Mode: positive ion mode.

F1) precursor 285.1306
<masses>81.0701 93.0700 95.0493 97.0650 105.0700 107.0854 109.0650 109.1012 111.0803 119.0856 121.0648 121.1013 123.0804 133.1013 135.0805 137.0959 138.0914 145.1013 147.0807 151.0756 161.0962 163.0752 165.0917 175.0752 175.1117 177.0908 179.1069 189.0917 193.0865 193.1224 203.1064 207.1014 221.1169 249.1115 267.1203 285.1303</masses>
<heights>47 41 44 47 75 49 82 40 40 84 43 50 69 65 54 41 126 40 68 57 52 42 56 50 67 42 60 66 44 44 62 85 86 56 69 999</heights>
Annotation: Likely formula C12H22O6 ([M+Na]+, ion C12H22NaO6+). This ion alone may not settle the call. Estimated probability 0.81. Eluted at 4.8 min.
Peak assignments: 285.1303: C12H22NaO6+ precursor; 267.1203: C12H20NaO5+ loss of H2O; 207.1014: C12H15O3+ loss of H7NaO3; 193.1224: C12H17O2+ loss of H5NaO4; 193.0865: C11H13O3+ loss of CH9NaO3; 189.0917: C12H13O2+ loss of H9NaO4; 179.1069: C11H15O2+; 177.0908: C11H13O2+; 175.0752: C11H11O2+; 165.0917: C10H13O2+; 163.0752: C10H11O2+; 161.0962: C11H13O+; 151.0756: C9H11O2+; 147.0807: C10H11O+; 145.1013: C11H13+; 137.0959: C9H13O+; 135.0805: C9H11O+; 133.1013: C10H13+; 123.0804: C8H11O+; 121.1013: C9H13+; 121.0648: C8H9O+; 119.0856: C9H11+; 111.0803: C7H11O+; 109.1012: C8H13+; 109.0650: C7H9O+; 107.0854: C8H11+; 105.0700: C8H9+; 97.0650: C6H9O+; 95.0493: C6H7O+; 93.0700: C7H9+; 81.0701: C6H9+

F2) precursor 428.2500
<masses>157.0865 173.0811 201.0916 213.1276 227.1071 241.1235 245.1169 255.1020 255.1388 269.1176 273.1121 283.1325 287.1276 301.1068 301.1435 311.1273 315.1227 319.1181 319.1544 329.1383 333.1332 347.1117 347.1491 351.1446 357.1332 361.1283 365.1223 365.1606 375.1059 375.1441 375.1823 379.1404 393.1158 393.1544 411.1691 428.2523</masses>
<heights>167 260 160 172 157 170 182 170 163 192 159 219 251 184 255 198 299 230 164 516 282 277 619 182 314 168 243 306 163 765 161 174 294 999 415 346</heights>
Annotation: Likely formula C18H34O10 ([M+NH4]+, ion C18H38NO10+). Some main peaks are unassigned, so the spectrum may be mixed. Eluted at 4.8 min.

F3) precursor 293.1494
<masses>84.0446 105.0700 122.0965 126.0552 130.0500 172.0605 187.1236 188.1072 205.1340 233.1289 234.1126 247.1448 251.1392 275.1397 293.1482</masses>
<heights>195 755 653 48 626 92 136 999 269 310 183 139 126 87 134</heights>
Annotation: Likely 2-acetamido-5-oxo-5-(2-phenylethylamino)pentanoic acid, CC(=O)NC(CCC(=O)NCCc1ccccc1)C(=O)O (C15H20N2O4, [M+H]+). Class: Carboxylic acids and derivatives. Estimated probability 0.70. Eluted at 4.8 min.
Candidates for C15H20N2O4 [M+H]+, with the chance of each: 2-acetamido-5-oxo-5-(2-phenylethylamino)pentanoic acid, CC(=O)NC(CCC(=O)NCCc1ccccc1)C(=O)O: 0.70; not listed: 0.30
Peak assignments: 293.1482: C15H21N2O4+ precursor; 275.1397: C15H19N2O3+ loss of H2O; 251.1392: C13H19N2O3+ loss of C2H2O; 247.1448: C14H19N2O2+ loss of CH2O2; 234.1126: C13H16NO3+ (piece *C(CCC(=O)NCCc1ccccc1)C(=O)O); 233.1289: C13H17N2O2+ loss of C2H4O2; 205.1340: C12H17N2O+ loss of C3H4O3; 188.1072: C12H14NO+; 187.1236: C12H15N2+; 172.0605: C7H10NO4+ (piece *C(=O)CCC(NC(C)=O)C(=O)O); 130.0500: C5H8NO3+ (piece *CC(NC(C)=O)C(=O)O); 126.0552: C6H8NO2+; 122.0965: C8H12N+ (piece *NCCc1ccccc1); 105.0700: C8H9+ (piece *CCc1ccccc1); 84.0446: C4H6NO+

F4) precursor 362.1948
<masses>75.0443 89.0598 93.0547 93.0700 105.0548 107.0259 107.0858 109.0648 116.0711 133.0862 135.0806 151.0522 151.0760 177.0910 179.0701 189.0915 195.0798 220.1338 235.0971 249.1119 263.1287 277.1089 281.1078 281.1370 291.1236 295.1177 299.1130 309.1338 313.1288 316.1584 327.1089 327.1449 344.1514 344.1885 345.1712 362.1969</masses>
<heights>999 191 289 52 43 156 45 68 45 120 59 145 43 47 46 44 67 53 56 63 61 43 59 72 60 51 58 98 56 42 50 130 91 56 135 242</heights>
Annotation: Tentative composition C20H28NO5+. Estimated probability 0.74. Eluted at 4.8 min.
Peak assignments: 362.1969: C20H28NO5+ precursor; 291.1236: C16H19O5+ loss of C4H9N; 263.1287: C15H19O4+ loss of C5H9NO; 249.1119: C14H17O4+; 235.0971: C13H15O4+; 220.1338: C13H18NO2+; 195.0798: C14H11O+; 189.0915: C12H13O2+; 179.0701: C10H11O3+; 177.0910: C11H13O2+; 151.0760: C9H11O2+; 135.0806: C9H11O+; 109.0648: C7H9O+; 107.0858: C8H11+; 105.0548: C4H9O3+; 93.0700: C7H9+; 93.0547: C3H9O3+; 75.0443: C3H7O2+

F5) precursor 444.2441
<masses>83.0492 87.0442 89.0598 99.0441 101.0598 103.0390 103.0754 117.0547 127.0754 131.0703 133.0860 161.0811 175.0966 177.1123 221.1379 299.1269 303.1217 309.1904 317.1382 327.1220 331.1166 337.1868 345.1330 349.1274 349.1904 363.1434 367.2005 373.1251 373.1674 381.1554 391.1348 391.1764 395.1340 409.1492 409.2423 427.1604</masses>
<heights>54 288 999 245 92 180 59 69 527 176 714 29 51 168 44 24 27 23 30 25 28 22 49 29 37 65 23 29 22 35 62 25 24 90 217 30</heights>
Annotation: Tentative composition C18H38NO11+. Estimated probability 0.53. Eluted at 4.8 min.
Peak assignments: 221.1379: C10H21O5+; 177.1123: C8H17O4+; 175.0966: C8H15O4+; 133.0860: C6H13O3+; 131.0703: C6H11O3+; 127.0754: C7H11O2+; 117.0547: C5H9O3+; 103.0754: C5H11O2+; 103.0390: C4H7O3+; 101.0598: C5H9O2+; 99.0441: C5H7O2+; 89.0598: C4H9O2+; 87.0442: C4H7O2+; 83.0492: C5H7O+

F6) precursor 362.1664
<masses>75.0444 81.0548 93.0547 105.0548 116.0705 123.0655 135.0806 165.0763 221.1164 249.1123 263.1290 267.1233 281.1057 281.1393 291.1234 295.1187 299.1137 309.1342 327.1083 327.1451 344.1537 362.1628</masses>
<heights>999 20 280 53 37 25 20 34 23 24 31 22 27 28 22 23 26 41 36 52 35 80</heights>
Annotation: Likely formula C12H24O11 ([M+NH4]+, ion C12H28NO11+). Estimated probability 0.75. Eluted at 4.8 min.
Peak assignments: 362.1628: C12H28NO11+ precursor; 105.0548: C4H9O3+; 93.0547: C3H9O3+; 75.0444: C3H7O2+

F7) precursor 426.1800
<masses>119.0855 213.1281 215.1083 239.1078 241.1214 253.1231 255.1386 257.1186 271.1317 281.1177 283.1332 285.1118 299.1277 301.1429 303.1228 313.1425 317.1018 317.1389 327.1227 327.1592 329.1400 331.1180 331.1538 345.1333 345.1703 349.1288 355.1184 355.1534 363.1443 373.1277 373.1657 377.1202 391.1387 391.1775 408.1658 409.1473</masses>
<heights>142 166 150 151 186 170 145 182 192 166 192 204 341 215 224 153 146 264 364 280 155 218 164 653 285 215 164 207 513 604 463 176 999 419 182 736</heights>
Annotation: Small ions: 119.0855 C9H11+. No confident formula. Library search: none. Eluted at 4.8 min.

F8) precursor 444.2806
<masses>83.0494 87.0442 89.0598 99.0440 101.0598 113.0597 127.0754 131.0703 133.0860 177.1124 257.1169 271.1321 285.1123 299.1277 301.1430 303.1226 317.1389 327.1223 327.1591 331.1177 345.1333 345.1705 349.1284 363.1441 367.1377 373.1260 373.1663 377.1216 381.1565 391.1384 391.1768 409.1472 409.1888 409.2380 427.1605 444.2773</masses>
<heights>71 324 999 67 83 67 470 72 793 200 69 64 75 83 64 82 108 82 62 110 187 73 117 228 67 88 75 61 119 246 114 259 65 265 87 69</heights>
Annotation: Likely formula C19H38O10 ([M+NH4]+, ion C19H42NO10+). This scan alone may not settle the call. Estimated probability 0.93. Eluted at 4.9 min.
Peak assignments: 444.2773: C19H42NO10+ precursor; 177.1124: C8H17O4+; 133.0860: C6H13O3+; 131.0703: C6H11O3+; 127.0754: C7H11O2+; 113.0597: C6H9O2+; 101.0598: C5H9O2+; 99.0440: C5H7O2+; 89.0598: C4H9O2+; 87.0442: C4H7O2+; 83.0494: C5H7O+

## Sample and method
Source given for the study: environmental samples
Mass spectrometer: Q Exactive
Preparation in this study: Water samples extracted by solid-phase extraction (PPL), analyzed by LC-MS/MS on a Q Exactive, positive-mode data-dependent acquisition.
Extract: solid-phase extraction (PPL)
Setting: coral reef, Moorea
Material: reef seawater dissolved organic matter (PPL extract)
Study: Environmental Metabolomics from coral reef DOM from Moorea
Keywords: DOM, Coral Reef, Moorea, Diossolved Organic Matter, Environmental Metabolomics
